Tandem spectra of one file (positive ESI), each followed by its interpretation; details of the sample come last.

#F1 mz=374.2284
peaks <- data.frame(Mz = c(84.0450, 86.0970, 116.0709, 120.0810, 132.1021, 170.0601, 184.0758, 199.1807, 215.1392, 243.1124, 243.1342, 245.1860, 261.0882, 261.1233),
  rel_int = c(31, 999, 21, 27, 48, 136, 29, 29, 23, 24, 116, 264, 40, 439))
[M+H]+ of C17H31N3O6; a weak lead is CC(C)CC(NC(=O)C(CC(C)C)NC(=O)CCC(N)C(=O)O)C(=O)O or something close to it. Class: Carboxylic acids and derivatives. (p = 0.51). Elutes at 4.0 min.
Peaks:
- 261.1233 C14H17N2O3+
- 245.1860 C12H25N2O3+
- 243.1342 C11H19N2O4+
- 170.0601 C11H8NO+
- 132.1021 C6H14NO2+
- 86.0970 C5H12N+
Structure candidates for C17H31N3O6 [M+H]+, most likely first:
- CC(C)CC(NC(=O)C(CC(C)C)NC(=O)CCC(N)C(=O)O)C(=O)O: 41%
- CCCCC(NC(=O)C(CC(C)C)NC(=O)CCC(N)C(=O)O)C(=O)O: 4%
- other: 55%

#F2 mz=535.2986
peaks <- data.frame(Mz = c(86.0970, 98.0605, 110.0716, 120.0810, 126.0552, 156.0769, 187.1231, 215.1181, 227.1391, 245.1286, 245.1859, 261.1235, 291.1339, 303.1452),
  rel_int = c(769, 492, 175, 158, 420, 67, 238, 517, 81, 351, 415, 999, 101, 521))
Low-mass fragments fit 126.0552 C6H8NO2+, 120.0810 C8H10N+, 98.0605 C5H8NO+, 86.0970 C5H12N+. Tentative formulas, best first: C23H43N4O10+ (score 0.09, explains 100%). Elutes at 4.0 min.

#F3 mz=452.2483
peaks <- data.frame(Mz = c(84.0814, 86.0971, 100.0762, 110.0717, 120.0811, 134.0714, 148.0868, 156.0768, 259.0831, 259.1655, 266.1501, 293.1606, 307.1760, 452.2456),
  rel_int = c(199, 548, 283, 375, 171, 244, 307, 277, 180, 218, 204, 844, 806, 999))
Low-mass fragments fit 148.0868 C8H10N3+, 120.0811 C8H10N+, 100.0762 C5H10NO+, 86.0971 C5H12N+, 84.0814 C5H10N+. Elutes at 4.0 min.

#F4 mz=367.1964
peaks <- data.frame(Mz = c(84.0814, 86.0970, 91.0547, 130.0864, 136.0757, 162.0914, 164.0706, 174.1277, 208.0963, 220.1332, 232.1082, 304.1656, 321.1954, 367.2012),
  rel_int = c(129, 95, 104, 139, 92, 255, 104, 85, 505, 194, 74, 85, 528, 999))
Low-mass fragments fit 174.1277 C12H16N+, 91.0547 C7H7+, 86.0970 C5H12N+, 84.0814 C5H10N+. Elutes at 4.0 min.

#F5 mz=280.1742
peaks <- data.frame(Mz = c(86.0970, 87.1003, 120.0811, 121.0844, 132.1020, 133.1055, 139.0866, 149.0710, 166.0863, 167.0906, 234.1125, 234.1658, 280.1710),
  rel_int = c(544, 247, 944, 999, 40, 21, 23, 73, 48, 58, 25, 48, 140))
Low-mass fragments fit 120.0811 C8H10N+, 86.0970 C5H12N+. Elutes at 4.0 min.

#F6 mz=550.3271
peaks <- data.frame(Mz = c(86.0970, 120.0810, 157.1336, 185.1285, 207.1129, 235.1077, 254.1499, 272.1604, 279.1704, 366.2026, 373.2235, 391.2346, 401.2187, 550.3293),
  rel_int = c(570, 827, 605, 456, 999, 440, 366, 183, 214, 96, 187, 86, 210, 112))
Low-mass fragments fit 120.0810 C8H10N+, 86.0970 C5H12N+. Tentative formulas, best first: C32H44N3O5+ (score 0.15, explains 97%). Elutes at 4.0 min.

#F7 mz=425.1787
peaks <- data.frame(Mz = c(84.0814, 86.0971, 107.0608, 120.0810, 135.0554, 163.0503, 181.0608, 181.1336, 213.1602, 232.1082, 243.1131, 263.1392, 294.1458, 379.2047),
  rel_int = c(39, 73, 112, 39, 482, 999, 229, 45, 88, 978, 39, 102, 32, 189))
Low-mass fragments fit 107.0608 C6H7N2+, 86.0971 C5H12N+. Tentative formulas, best first: C17H25N6O7+ (score 0.10, explains 91%). Elutes at 4.0 min.

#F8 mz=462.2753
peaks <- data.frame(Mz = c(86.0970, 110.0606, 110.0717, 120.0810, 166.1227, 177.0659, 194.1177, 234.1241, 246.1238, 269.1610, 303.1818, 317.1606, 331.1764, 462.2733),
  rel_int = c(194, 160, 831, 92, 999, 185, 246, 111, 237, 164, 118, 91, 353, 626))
Low-mass fragments fit 120.0810 C8H10N+, 110.0606 C6H8NO+, 86.0970 C5H12N+. Elutes at 4.0 min.

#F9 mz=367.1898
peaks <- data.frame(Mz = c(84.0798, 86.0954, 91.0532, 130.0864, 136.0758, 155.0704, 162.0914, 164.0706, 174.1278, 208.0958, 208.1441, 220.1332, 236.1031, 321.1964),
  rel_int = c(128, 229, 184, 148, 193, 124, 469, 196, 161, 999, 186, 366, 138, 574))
Low-mass fragments fit 174.1278 C12H16N+. Tentative formulas, best first: C18H28ClN4O2+ (score 0.11, explains 82%). Elutes at 4.0 min.

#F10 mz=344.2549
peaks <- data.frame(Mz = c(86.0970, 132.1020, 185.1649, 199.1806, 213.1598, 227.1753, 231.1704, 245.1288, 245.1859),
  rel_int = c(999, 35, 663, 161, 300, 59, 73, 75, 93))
[M+H]+ of C17H33N3O4; a weak lead is Val-Leu-Ile, CCC(C)C(NC(=O)C(CC(C)C)NC(=O)C(N)C(C)C)C(=O)O or something close to it. Class: Polypeptides. (p = 0.51). Elutes at 4.1 min.
Peaks:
- 245.1859 C12H25N2O3+ (loss of C5H9NO)
- 231.1704 C11H23N2O3+
- 227.1753 C12H23N2O2+
- 213.1598 C11H21N2O2+
- 199.1806 C11H23N2O+
- 185.1649 C10H21N2O+
- 86.0970 C5H12N+

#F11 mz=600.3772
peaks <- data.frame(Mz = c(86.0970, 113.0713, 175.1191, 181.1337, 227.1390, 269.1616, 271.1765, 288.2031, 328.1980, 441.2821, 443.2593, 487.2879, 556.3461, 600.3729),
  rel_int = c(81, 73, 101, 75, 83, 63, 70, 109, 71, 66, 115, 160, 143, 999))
Low-mass fragments fit 113.0713 C5H9N2O+, 86.0970 C5H12N+. Elutes at 4.1 min.

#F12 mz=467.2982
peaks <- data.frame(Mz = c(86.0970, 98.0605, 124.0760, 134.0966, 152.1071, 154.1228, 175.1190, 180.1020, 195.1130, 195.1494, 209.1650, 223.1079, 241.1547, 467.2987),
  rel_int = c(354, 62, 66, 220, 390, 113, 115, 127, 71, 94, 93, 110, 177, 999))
Low-mass fragments fit 134.0966 C9H12N+, 124.0760 C7H10NO+, 98.0605 C5H8NO+, 86.0970 C5H12N+. Elutes at 4.1 min.

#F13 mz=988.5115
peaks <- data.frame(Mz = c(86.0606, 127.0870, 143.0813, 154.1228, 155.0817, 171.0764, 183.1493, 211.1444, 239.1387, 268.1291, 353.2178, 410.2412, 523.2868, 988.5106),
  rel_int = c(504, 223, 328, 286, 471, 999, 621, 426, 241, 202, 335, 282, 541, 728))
Low-mass fragments fit 171.0764 C7H11N2O3+, 155.0817 C7H11N2O2+, 143.0813 C6H11N2O2+, 127.0870 C6H11N2O+, 86.0606 C4H8NO+. Elutes at 4.1 min.

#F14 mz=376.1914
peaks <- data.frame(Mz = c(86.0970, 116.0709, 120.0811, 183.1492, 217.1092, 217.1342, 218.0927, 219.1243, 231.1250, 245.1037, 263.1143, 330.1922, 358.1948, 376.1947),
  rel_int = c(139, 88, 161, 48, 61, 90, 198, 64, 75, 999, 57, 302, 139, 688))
Low-mass fragments fit 120.0811 C8H10N+, 116.0709 C5H10NO2+, 86.0970 C5H12N+. Elutes at 4.1 min.

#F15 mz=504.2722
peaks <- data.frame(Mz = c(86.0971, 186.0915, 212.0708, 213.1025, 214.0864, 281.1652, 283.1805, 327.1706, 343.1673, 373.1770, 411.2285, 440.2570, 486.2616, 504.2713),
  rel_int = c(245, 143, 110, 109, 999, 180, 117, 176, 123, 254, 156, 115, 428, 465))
Neutral losses: H2O to 486.2616, CH2O2 + H2O to 440.2570. Tentative formulas, best first: C26H38N3O7+ (score 0.54, explains 100%). If right, neutral C26H37N3O7, [M+H]+. Assuming C26H38N3O7+: fragments: 486.2616 C26H36N3O6+, 440.2570 C25H34N3O4+, 411.2285 C24H31N2O4+, 373.1770 C20H25N2O5+, 343.1673 C19H23N2O4+, 327.1706 C19H23N2O3+, 283.1805 C18H23N2O+, 281.1652 C18H21N2O+, 214.0864 C13H12NO2+, 213.1025 C13H13N2O+, 212.0708 C13H10NO2+, 186.0915 C12H12NO+, 86.0971 C5H12N+. Elutes at 4.1 min.

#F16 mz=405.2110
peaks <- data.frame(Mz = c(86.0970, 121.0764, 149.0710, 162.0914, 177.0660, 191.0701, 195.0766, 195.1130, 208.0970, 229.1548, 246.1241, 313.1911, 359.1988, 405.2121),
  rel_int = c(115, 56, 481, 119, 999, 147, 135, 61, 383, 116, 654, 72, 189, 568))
Likely formula C20H28N4O5 ([M+H]+, ion C20H29N4O5+). (p = 0.88). Elutes at 4.1 min.
Peaks:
- 405.2121 C20H29N4O5+ precursor
- 313.1911 C19H25N2O2+ (loss of CH4N2O3)
- 246.1241 C13H16N3O2+
- 229.1548 C11H21N2O3+
- 208.0970 C11H14NO3+
- 195.1130 C10H15N2O2+
- 195.0766 C9H11N2O3+
- 191.0701 C11H11O3+
- 177.0660 C9H9N2O2+
- 162.0914 C10H12NO+
- 149.0710 C8H9N2O+
- 121.0764 C7H9N2+
- 86.0970 C5H12N+

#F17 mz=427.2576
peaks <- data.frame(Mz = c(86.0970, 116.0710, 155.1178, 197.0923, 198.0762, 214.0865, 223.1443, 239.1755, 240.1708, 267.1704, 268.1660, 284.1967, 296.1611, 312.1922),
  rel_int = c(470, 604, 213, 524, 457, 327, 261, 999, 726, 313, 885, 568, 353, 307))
Low-mass fragments fit 116.0710 C5H10NO2+, 86.0970 C5H12N+. Tentative formulas, best first: C20H35N4O6+ (score 0.14, explains 100%). Elutes at 4.1 min.

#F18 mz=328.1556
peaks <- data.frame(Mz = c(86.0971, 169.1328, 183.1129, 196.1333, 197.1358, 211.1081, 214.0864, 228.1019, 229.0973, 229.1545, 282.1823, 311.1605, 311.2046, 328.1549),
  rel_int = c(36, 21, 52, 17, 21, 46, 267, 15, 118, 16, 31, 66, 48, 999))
Ion formula probably C19H22NO4+. Elutes at 4.1 min.

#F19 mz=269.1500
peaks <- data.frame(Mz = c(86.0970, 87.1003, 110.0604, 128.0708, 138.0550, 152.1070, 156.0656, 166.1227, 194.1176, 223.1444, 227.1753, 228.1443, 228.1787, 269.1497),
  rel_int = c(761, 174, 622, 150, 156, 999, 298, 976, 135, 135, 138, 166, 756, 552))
Likely formula C13H20N2O4 ([M+H]+, ion C13H21N2O4+). This scan alone may not settle the call. (p = 0.72). Elutes at 4.1 min.
Peaks:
- 269.1497 C13H21N2O4+ precursor
- 223.1444 C12H19N2O2+ (loss of CH2O2)
- 194.1176 C11H16NO2+ (loss of C2H5NO2)
- 166.1227 C10H16NO+
- 156.0656 C7H10NO3+
- 152.1070 C9H14NO+
- 138.0550 C7H8NO2+
- 128.0708 C6H10NO2+
- 110.0604 C6H8NO+
- 86.0970 C5H12N+

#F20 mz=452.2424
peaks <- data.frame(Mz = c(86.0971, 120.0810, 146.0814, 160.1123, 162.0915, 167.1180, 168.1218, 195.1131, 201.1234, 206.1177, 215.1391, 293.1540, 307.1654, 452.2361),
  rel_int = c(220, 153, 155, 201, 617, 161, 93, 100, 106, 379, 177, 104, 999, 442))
Low-mass fragments fit 160.1123 C11H14N+, 146.0814 C6H12NO3+, 120.0810 C8H10N+, 86.0971 C5H12N+. Tentative formulas, best first: C19H38N3O7S+ (score 0.28, explains 93%). Elutes at 4.1 min.

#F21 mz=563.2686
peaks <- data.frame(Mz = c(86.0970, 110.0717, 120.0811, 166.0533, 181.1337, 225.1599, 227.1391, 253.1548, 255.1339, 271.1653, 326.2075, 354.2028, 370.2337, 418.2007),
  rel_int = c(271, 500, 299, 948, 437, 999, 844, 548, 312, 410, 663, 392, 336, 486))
Low-mass fragments fit 120.0811 C8H10N+, 86.0970 C5H12N+. Elutes at 4.1 min.

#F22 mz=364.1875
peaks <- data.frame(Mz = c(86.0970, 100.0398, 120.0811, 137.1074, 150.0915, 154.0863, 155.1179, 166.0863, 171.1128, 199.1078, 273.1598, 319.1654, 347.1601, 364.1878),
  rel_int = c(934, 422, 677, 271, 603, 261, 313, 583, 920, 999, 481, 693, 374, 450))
Ion formula probably C18H26N3O5+. The call may need more than this one scan. (p = 0.61). Elutes at 4.2 min.
Peaks:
- 364.1878 C18H26N3O5+ precursor
- 347.1601 C18H23N2O5+ (loss of NH3)
- 319.1654 C17H23N2O4+ (loss of CH3NO)
- 273.1598 C16H21N2O2+ (loss of C2H5NO3)
- 199.1078 C9H15N2O3+
- 171.1128 C8H15N2O2+
- 166.0863 C9H12NO2+
- 155.1179 C8H15N2O+
- 154.0863 C8H12NO2+
- 150.0915 C9H12NO+
- 137.1074 C8H13N2+
- 120.0811 C8H10N+
- 100.0398 C4H6NO2+
- 86.0970 C5H12N+
Structure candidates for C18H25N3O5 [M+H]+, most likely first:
- Thr-Pro-Phe, CC(O)C(N)C(=O)N1CCCC1C(=O)NC(Cc1ccccc1)C(=O)O: 39%
- other: 61%

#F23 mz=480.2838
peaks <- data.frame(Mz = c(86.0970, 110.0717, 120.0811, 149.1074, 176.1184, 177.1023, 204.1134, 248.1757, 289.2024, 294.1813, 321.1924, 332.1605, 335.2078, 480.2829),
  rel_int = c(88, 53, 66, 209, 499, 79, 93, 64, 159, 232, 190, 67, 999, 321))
Ion formula probably C23H38N5O6+. (p = 0.56). Elutes at 4.2 min.
Peaks:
- 480.2829 C23H38N5O6+ precursor
- 335.2078 C17H27N4O3+
- 332.1605 C17H22N3O4+
- 321.1924 C16H25N4O3+
- 294.1813 C15H24N3O3+
- 248.1757 C14H22N3O+
- 204.1134 C11H14N3O+
- 177.1023 C10H13N2O+
- 176.1184 C10H14N3+
- 149.1074 C9H13N2+
- 120.0811 C8H10N+
- 110.0717 C5H8N3+
- 86.0970 C5H12N+

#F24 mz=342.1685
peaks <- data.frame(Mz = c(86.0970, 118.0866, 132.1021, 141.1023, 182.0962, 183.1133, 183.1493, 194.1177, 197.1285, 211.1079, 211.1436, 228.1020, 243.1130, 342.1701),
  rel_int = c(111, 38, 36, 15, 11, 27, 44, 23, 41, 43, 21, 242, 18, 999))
Low-mass fragments fit 118.0866 C5H12NO2+, 86.0970 C5H12N+. Elutes at 4.2 min.

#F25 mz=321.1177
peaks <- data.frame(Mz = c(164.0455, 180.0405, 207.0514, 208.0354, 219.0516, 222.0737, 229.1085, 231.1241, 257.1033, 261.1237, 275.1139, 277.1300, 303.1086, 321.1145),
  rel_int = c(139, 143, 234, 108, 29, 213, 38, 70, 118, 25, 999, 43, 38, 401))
Ion formula probably C14H17N4O5+. This scan alone may not settle the call. (p = 0.51). Elutes at 4.2 min.
Peaks:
- 277.1300 C13H17N4O3+ (loss of CO2)
- 275.1139 C13H15N4O3+ (loss of CH2O2)
- 257.1033 C13H13N4O2+ (loss of CH2O2 + H2O)
- 231.1241 C12H15N4O+ (loss of C2H2O4)
- 222.0737 C9H10N4O3+•
- 208.0354 C8H6N3O4+
- 207.0514 C8H7N4O3+
- 180.0405 C7H6N3O3+
- 164.0455 C7H6N3O2+

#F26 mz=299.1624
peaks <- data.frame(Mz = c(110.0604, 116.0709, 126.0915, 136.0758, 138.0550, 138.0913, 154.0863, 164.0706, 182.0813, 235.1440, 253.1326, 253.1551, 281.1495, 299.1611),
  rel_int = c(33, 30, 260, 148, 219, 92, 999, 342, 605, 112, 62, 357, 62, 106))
Ion formula probably C14H23N2O5+. This scan alone may not settle the call. (p = 0.85). Elutes at 4.2 min.
Peaks:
- 299.1611 C14H23N2O5+ precursor
- 281.1495 C14H21N2O4+ (loss of H2O)
- 253.1551 C13H21N2O3+ (loss of CH2O2)
- 235.1440 C13H19N2O2+ (loss of CH2O2 + H2O)
- 182.0813 C9H12NO3+
- 164.0706 C9H10NO2+
- 154.0863 C8H12NO2+
- 138.0913 C8H12NO+
- 138.0550 C7H8NO2+
- 136.0758 C8H10NO+
- 126.0915 C7H12NO+

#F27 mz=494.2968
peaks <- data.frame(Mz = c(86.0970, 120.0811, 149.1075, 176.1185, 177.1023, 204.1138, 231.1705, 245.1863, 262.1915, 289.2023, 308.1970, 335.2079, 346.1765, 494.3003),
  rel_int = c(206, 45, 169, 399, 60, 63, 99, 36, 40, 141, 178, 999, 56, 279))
Ion formula probably C23H44NO10+. The call may need more than this one scan. (p = 0.63). Elutes at 4.2 min.
Peaks:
- 494.3003 C23H44NO10+ precursor
- 335.2079 C16H31O7+
- 289.2023 C15H29O5+
- 120.0811 C8H10N+
- 86.0970 C5H12N+

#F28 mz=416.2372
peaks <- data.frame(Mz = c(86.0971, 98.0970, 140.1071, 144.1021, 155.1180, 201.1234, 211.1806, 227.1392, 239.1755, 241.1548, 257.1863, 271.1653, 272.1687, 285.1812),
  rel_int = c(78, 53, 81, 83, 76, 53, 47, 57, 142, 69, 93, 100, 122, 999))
Likely formula C19H33N3O7 ([M+H]+, ion C19H34N3O7+). (p = 0.76). Elutes at 4.2 min.
Peaks:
- 285.1812 C14H25N2O4+
- 271.1653 C13H23N2O4+
- 257.1863 C13H25N2O3+
- 241.1548 C12H21N2O3+
- 239.1755 C13H23N2O2+
- 227.1392 C11H19N2O3+
- 211.1806 C12H23N2O+
- 201.1234 C9H17N2O3+
- 155.1180 C8H15N2O+
- 144.1021 C7H14NO2+
- 140.1071 C8H14NO+
- 98.0970 C6H12N+
- 86.0971 C5H12N+

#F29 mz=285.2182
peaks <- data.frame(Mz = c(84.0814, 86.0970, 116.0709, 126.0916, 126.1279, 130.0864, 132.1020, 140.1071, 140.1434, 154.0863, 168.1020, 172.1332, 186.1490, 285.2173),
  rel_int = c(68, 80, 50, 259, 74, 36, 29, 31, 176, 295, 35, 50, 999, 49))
Likely formula C15H28N2O3 ([M+H]+, ion C15H29N2O3+). Class: Carboxylic acids and derivatives. (p = 0.84). Elutes at 4.2 min.
Peaks:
- 285.2173 C15H29N2O3+ precursor
- 186.1490 C10H20NO2+ (loss of C5H9NO)
- 172.1332 C9H18NO2+
- 154.0863 C8H12NO2+
- 140.1434 C9H18N+
- 126.1279 C8H16N+
- 126.0916 C7H12NO+
- 116.0709 C5H10NO2+
- 86.0970 C5H12N+
- 84.0814 C5H10N+

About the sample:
Organism or sample type: Alteromonas
Acquired on: Q Exactive
Extract: PPL SPE, not acidified
Medium: iron-supplemented medium
Genotype: wild type
Study: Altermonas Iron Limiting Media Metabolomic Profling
